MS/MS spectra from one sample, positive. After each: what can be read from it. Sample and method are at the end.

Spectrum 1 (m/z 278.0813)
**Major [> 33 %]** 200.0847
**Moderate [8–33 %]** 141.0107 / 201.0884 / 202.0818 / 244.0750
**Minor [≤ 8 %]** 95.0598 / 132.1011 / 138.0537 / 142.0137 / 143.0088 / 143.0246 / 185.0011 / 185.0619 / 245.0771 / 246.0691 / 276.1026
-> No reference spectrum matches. Candidate ion formulas, none certain: C9H16N3O5S+, score 0.09. Retention time: 2.7 min.

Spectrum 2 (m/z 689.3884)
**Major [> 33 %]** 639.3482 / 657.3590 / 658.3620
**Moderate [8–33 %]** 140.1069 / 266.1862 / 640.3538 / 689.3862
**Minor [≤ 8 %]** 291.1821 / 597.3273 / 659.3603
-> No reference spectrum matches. Candidate ion formulas, none certain: C33H57N2O13+, score 0.12. Mass differences fit CH4O to 657.3590. Retention time: 7.5 min.

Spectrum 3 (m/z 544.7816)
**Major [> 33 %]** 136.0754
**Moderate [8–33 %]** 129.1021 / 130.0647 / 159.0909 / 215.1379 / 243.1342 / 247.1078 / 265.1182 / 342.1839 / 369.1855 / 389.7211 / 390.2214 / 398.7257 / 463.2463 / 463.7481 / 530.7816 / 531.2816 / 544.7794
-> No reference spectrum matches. No formula scored well. Low-mass fragments fit 130.0647 C9H8N+. Retention time: 10.4 min.

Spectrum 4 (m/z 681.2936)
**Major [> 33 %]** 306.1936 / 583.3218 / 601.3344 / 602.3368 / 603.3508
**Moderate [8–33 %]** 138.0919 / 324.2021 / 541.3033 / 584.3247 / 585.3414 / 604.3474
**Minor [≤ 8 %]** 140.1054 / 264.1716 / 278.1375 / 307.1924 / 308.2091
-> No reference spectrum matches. No formula scored well. Mass differences fit SO3 to 601.3344. Low-mass fragments fit 138.0919 C8H12NO+. Retention time: 10.9 min.

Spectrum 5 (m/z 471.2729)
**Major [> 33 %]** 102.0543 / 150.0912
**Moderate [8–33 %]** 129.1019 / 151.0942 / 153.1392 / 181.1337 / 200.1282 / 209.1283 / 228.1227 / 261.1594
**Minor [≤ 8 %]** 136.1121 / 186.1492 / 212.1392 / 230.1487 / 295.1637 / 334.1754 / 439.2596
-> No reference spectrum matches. Candidate ion formulas, none certain: C23H39N2O8+, score 0.27. Low-mass fragments fit 153.1392 C9H17N2+, 102.0543 C4H8NO2+. Retention time: 15.1 min.

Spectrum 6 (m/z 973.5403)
**Major [> 33 %]** 150.0909 [C9H12NO+] / 181.1337 [C10H17N2O+] / 209.1281 [C11H17N2O2+] / 386.2075
**Moderate [8–33 %]** 112.0863 [C5H10N3+] / 153.1385 [C9H17N2+] / 223.1179 / 240.1454 / 241.1304 / 274.1438 / 295.1630 / 453.2452 / 742.4227 / 743.4307 / 760.4377 / 955.5249 [C46H71N10O12+ (loss of H2O)] / 956.5358 / 973.5366 [precursor]
-> Tentatively Micropeptin 973, CCCCC(=O)NC(CCC(=O)O)C(=O)NC1C(=O)NC(CCCNC(=N)N)C(=O)NC2CCC(O)N(C2=O)C(CC(C)C)C(=O)N(C)C(Cc2ccc(O)cc2)C(=O)NC(C(C)C)C(=O)OC1C or a related isomer (C46H72N10O13, [M+H]+). Likely class: Peptidomimetics. Retention time: 15.2 min.
Structure candidates for C46H72N10O13 [M+H]+, most likely first: Micropeptin 973, CCCCC(=O)NC(CCC(=O)O)C(=O)NC1C(=O)NC(CCCNC(=N)N)C(=O)NC2CCC(O)N(C2=O)C(CC(C)C)C(=O)N(C)C(Cc2ccc(O)cc2)C(=O)NC(C(C)C)C(=O)OC1C 0.23; Cyanopeptolin 972, CCCCCC(=O)NC(CC(=O)O)C(=O)NC1C(=O)NC(CCCN=C(N)N)C(=O)NC2CCC(O)N(C2=O)C(CC(C)C)C(=O)N(C)C(Cc2ccc(O)cc2)C(=O)NC(C(C)C)C(=O)OC1C 0.20; other 0.57

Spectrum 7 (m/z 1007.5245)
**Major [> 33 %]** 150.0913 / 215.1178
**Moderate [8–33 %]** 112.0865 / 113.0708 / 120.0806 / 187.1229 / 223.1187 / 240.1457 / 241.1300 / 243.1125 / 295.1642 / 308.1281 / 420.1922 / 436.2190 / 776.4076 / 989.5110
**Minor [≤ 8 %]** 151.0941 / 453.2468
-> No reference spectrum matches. No formula scored well. Low-mass fragments fit 120.0806 C8H10N+, 113.0708 C5H9N2O+. Often a marker: 120.0806 (phenylalanine immonium); isomers are possible. Retention time: 15.3 min.

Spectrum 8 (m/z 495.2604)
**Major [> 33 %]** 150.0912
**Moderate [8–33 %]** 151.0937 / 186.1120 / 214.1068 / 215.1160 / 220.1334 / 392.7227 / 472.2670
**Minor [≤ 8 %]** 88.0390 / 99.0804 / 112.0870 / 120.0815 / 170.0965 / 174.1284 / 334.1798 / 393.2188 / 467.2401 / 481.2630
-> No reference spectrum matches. No formula scored well. Low-mass fragments fit 120.0815 C8H10N+, 88.0390 C3H6NO2+. Retention time: 15.3 min.

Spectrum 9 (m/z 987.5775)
**Major [> 33 %]** 150.0913 [C9H12NO+] / 181.1336 [C10H17N2O+] / 209.1283 [C11H17N2O2+]
**Moderate [8–33 %]** 129.1019 [C6H13N2O+] / 153.1385 [C9H17N2+] / 210.1312 / 261.1594 [C15H21N2O2+] / 386.2068
**Minor [≤ 8 %]** 86.0960 / 102.0544 / 124.1120 [C8H14N+] / 151.0941 / 182.1366 / 212.1393 [C10H18N3O2+] / 256.1536 / 274.1431 [C16H20NO3+] / 295.1642 / 387.2104
-> Tentative composition C49H79N8O13+. Retention time: 16.7 min.

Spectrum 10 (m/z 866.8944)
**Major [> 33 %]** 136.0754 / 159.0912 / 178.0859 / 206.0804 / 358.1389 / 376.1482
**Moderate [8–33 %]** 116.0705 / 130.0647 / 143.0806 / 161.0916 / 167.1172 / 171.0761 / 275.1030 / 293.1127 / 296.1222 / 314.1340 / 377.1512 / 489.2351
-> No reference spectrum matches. No formula scored well. Low-mass fragments fit 130.0647 C9H8N+, 116.0705 C5H10NO2+. Often a marker: 130.0647 (indole methylene); isomers are possible. Retention time: 17.7 min.

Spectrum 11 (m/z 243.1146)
**Major [> 33 %]** 211.0863 [C13H11N2O+ (loss of CH4O)]
**Moderate [8–33 %]** 168.0810 [C12H10N+ (loss of C2H5NO2)] / 212.0895
**Minor [≤ 8 %]** 183.0540 [C11H7N2O+ (loss of C3H8O)] / 183.0910 [C12H11N2+ (loss of C2H4O2)] / 243.1128 [precursor]
-> Ion C14H15N2O2+, likely [M+H]+ of C14H14N2O2; structure open. Retention time: 18.2 min.
Structure candidates for C14H14N2O2 [M+H]+, most likely first: COC(=O)C(C#N)=CN1CCCc2ccccc21 0.30; COC(=O)C(C#N)=CN1c2ccccc2CC1C 0.22; COC(=O)C(C#N)=CN1CC(C)c2ccccc21 0.04; other 0.44

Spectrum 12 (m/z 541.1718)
**Major [> 33 %]** 541.1685 [precursor]
**Moderate [8–33 %]** 120.0805 [C8H10N+] / 523.1577 [C25H27N6O3S2+ (loss of H2O)] / 524.1599
**Minor [≤ 8 %]** 140.0526 [C7H10NS+] / 212.0849 [C9H14N3OS+] / 233.0744 [C12H13N2OS+] / 281.1062 / 309.1010 / 422.0948 / 438.1580 / 454.1357 / 470.0961 / 481.1092 [C22H21N6O3S2+ (loss of C3H8O)] / 496.1453 [C24H26N5O3S2+ (loss of CH3NO)] / 507.1785 [C25H27N6O4S+ (loss of H2S)] / 513.1732 [C24H29N6O3S2+ (loss of CO)] / 525.1591
-> Ion C25H29N6O4S2+, likely [M+H]+ of C25H28N6O4S2; structure open. Retention time: 19.5 min.

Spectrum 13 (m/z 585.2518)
**Major [> 33 %]** 120.0805 [C8H10N+] / 337.1329 / 365.1266 [C16H21N4O4S+] / 567.2382 [C28H35N6O5S+ (loss of H2O)] / 585.2497 [precursor]
**Moderate [8–33 %]** 176.1071 [C11H14NO+] / 209.0739 [C10H13N2OS+] / 237.0682 / 254.0953 / 294.0896 / 355.1430 / 420.1700 / 448.1643 / 456.2051 [C23H30N5O3S+ (loss of C5H7NO3)] / 484.2022 / 568.2405
**Minor [≤ 8 %]** 320.1040 / 539.2440 [C27H35N6O4S+ (loss of CH2O2)]
-> Tentative composition C28H37N6O6S+. Retention time: 19.6 min.
Structure candidates for C28H36N6O6S [M+H]+, most likely first: Balgacyclamide C, CCC(C)C1NC(=O)C2N=C(OC2C)C(Cc2ccccc2)NC(=O)C(C(C)O)NC(=O)CNC(=O)c2csc1n2 0.16; other 0.84

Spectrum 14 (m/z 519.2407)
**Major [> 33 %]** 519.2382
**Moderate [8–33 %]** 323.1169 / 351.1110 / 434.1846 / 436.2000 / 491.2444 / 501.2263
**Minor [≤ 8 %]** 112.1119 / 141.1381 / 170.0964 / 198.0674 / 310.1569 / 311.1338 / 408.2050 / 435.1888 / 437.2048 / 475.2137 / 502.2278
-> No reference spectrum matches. Candidate ion formulas, none certain: C27H36KN4O4+, score 0.70; C23H39N2O9S+, score 0.13. Top candidate: [M+K]+ of C27H36N4O4. If C27H36KN4O4+: fragment formulas: 501.2263 C27H34KN4O3+, 491.2444 C26H36KN4O3+, 436.2000 C23H31KN3O3+, 434.1846 C23H29KN3O3+, 351.1110 C18H20KN2O3+, 311.1338 C13H24KN2O4+, 310.1569 C18H25KNO+, 198.0674 C11H13KN+, 170.0964 C12H12N+, 141.1381 C8H17N2+, 112.1119 C7H14N+. Mass differences fit H2O to 501.2263. Retention time: 19.9 min.

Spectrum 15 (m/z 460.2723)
**Major [> 33 %]** 119.0853 / 135.0803
**Moderate [8–33 %]** 120.0887
**Minor [≤ 8 %]** 91.0541 / 105.0692 / 107.0851 / 122.0957 / 129.0541 / 136.0833 / 147.0644 / 281.1385 / 415.2136
-> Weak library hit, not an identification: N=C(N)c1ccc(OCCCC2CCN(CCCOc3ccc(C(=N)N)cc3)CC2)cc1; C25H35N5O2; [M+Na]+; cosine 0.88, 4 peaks. No formula scored well. Low-mass fragments fit 119.0853 C9H11+. Retention time: 20.6 min.

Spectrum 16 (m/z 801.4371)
**Major [> 33 %]** 155.0818 [C7H11N2O2+] / 268.1653 [C13H22N3O3+] / 339.2389 / 367.2341 / 702.3634 [C34H52N7O7S+ (loss of C5H9NO)]
**Moderate [8–33 %]** 172.1080 [C7H14N3O2+] / 240.1703 [C12H22N3O2+] / 269.1686 / 336.1366 / 368.2358 / 407.2113 / 422.2769 / 435.2061 / 498.2745 / 571.3240 / 674.3696 / 703.3681 / 773.4373 [C38H61N8O7S+ (loss of CO)]
-> Tentative composition C39H61N8O8S+. Likely class: Carboxylic acids and derivatives. Retention time: 20.7 min.
Structure candidates for C39H60N8O8S [M+H]+, most likely first: Planktocyclin, CSCCC1N=C(O)C(C(C)C)N=C(O)C(CC(C)C)N=C(O)CN=C(O)C2CCCN2C(=O)C(C(C)C)N=C(O)CN=C(O)C(Cc2ccccc2)N=C1O 0.44; other 0.56

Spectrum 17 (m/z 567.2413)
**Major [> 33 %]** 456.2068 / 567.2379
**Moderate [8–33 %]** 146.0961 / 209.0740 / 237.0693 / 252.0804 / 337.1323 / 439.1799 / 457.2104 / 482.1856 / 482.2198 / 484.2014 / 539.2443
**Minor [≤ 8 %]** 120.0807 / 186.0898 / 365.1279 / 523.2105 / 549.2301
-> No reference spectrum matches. No formula scored well. Mass differences fit CO to 539.2443. Low-mass fragments fit 146.0961 C10H12N+, 120.0807 C8H10N+. Often a marker: 120.0807 (phenylalanine immonium); isomers are possible. Retention time: 21.9 min.

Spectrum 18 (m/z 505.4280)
**Major [> 33 %]** 121.1011 [C9H13+] / 135.1166 [C10H15+] / 149.1323 [C11H17+] / 215.1793 [C16H23+] / 233.1899 [C16H25O+]
**Moderate [8–33 %]** 93.0692 [C7H9+] / 95.0853 [C7H11+] / 107.0851 [C8H11+] / 109.1008 [C8H13+] / 123.1164 [C9H15+] / 133.1009 [C10H13+] / 145.1007 [C11H13+] / 147.1162 [C11H15+] / 159.1166 [C12H15+] / 173.1324 [C13H17+] / 205.1953 [C15H25+] / 216.1825 / 234.1935
-> Tentative composition C32H57O4+. Retention time: 22.6 min.

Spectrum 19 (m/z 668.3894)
**Major [> 33 %]** 217.1947 [C16H25+] / 235.2054 [C16H27O+]
**Moderate [8–33 %]** 95.0854 [C7H11+] / 123.1170 [C9H15+] / 135.1167 [C10H15+] / 137.1319 [C10H17+] / 145.0487 [C6H9O4+] / 151.1475 [C11H19+] / 163.0593 [C6H11O5+] / 218.1986 / 236.2082 / 309.2421 [C19H33O3+]
**Minor [≤ 8 %]** 109.1007 [C8H13+] / 121.1000 [C9H13+] / 127.0383 [C6H7O3+] / 127.1111 [C8H15O+] / 133.1012 [C10H13+] / 161.1321 [C12H17+]
-> Tentative composition C31H58NO14+. Retention time: 22.8 min.

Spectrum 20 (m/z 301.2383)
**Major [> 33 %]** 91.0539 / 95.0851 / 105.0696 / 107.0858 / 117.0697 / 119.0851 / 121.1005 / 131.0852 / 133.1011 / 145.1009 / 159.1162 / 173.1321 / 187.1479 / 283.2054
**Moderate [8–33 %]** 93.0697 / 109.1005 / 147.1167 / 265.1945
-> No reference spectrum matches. Candidate ion formulas, none certain: C17H33O4+, score 0.35. Low-mass fragments fit 95.0851 C7H11+, 93.0697 C7H9+, 91.0539 C7H7+. Often a marker: 91.0539 (benzyl or tropylium); isomers are possible. Retention time: 22.9 min.

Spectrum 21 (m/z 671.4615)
**Major [> 33 %]** 100.1118 [C6H14N+] / 299.2329 [C16H31N2O3+] / 327.2274 [C17H31N2O4+]
**Moderate [8–33 %]** 172.1332 [C9H18NO2+] / 200.1276 [C10H18NO3+] / 228.1598 [C12H22NO3+] / 300.2358 / 328.2299 / 427.2793 [C22H39N2O6+] / 472.3366 [C24H46N3O6+ (loss of C10H17NO3)] / 473.3412
**Minor [≤ 8 %]** 101.1154 / 146.1167 [C7H16NO2+] / 173.1362 / 329.2286 / 428.2796 / 498.3553
-> Tentative composition C34H63N4O9+. Retention time: 23.0 min.

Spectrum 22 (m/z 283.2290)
**Major [> 33 %]** 125.0958 [C8H13O+ (loss of C9H18O2)]
**Moderate [8–33 %]** 93.0692 [C7H9+ (loss of C10H22O3)] / 95.0852 [C7H11+ (loss of C10H20O3)] / 97.1016 [C7H13+ (loss of C10H18O3)] / 107.0853 [C8H11+ (loss of C9H20O3)] / 109.1011 [C8H13+ (loss of C9H18O3)] / 113.0957 [C7H13O+ (loss of C10H18O2)] / 121.1008 [C9H13+ (loss of C8H18O3)] / 123.1167 [C9H15+ (loss of C8H16O3)] / 126.0993 / 135.1165 [C10H15+ (loss of C7H16O3)] / 149.1328 [C11H17+ (loss of C6H14O3)] / 153.1267 [C10H17O+ (loss of C7H14O2)] / 155.1066 [C9H15O2+ (loss of C8H16O)] / 205.1955 [C15H25+ (loss of C2H6O3)] / 223.2051 [C15H27O+ (loss of C2H4O2)] / 233.1884 [C16H25O+ (loss of CH6O2)] / 251.2006 [C16H27O2+ (loss of CH4O)]
-> A weak lead: FA 16:2;O methyl ester, C17H30O3, [M+H]+. Retention time: 23.7 min.

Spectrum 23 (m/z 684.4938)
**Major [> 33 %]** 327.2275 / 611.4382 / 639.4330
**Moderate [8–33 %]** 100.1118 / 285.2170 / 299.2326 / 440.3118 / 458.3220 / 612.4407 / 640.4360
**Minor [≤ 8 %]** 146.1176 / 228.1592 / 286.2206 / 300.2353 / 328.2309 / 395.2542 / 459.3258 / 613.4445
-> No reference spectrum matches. No formula scored well. Mass differences fit C2H7N to 639.4330. Low-mass fragments fit 100.1118 C6H14N+. Retention time: 24.4 min.

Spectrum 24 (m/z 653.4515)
**Major [> 33 %]** 100.1118 [C6H14N+] / 285.2172 [C15H29N2O3+] / 313.2485 [C17H33N2O3+] / 341.2430 [C18H33N2O4+] / 625.4536 [C33H61N4O7+ (loss of CO)]
**Moderate [8–33 %]** 146.1173 [C7H16NO2+] / 228.1591 [C12H22NO3+] / 314.2514 / 342.2462 / 454.3276 [C24H44N3O5+ (loss of C10H17NO3)] / 472.3377 / 626.4566 / 653.4490 [precursor]
**Minor [≤ 8 %]** 214.1436 [C11H20NO3+] / 286.2203 / 409.2692 [C22H37N2O5+] / 566.2885 / 627.4596
-> Tentatively Sporidesmolide II, CCC(C)C1N=C(O)C(C(C)C)OC(=O)C(CC(C)C)N(C)C(=O)C(C(C)C)N=C(O)C(C(C)C)OC(=O)C(CC(C)C)N=C1O or a related isomer (C34H60N4O8, [M+H]+). Likely class: Peptidomimetics. Retention time: 24.5 min.
Structure candidates for C34H60N4O8 [M+H]+, most likely first: Sporidesmolide II, CCC(C)C1N=C(O)C(C(C)C)OC(=O)C(CC(C)C)N(C)C(=O)C(C(C)C)N=C(O)C(C(C)C)OC(=O)C(CC(C)C)N=C1O 0.41; CC(C)CC1NC(=O)C(C(C)C)NC(=O)C(C(C)C)OC(=O)C(CC(C)C)N(C)C(=O)C(C(C)C)NC(=O)C(CC(C)C)OC1=O 0.10; other 0.49

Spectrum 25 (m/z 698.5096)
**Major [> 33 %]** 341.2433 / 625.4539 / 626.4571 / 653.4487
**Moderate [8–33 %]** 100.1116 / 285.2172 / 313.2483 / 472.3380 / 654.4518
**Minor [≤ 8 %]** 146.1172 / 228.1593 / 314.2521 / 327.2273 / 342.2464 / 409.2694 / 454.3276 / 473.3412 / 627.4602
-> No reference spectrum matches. No formula scored well. Mass differences fit C2H7N to 653.4487. Low-mass fragments fit 100.1116 C6H14N+. Retention time: 24.5 min.

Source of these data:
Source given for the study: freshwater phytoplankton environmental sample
Mass spectrometer: impact
Run details: extract: 75% methanol in water; setting: eutrophic fishpond; material: plankton net biomass from pond surface water; method: C18 reversed-phase, ESI positive, Bruker Impact HD QTOF
Title: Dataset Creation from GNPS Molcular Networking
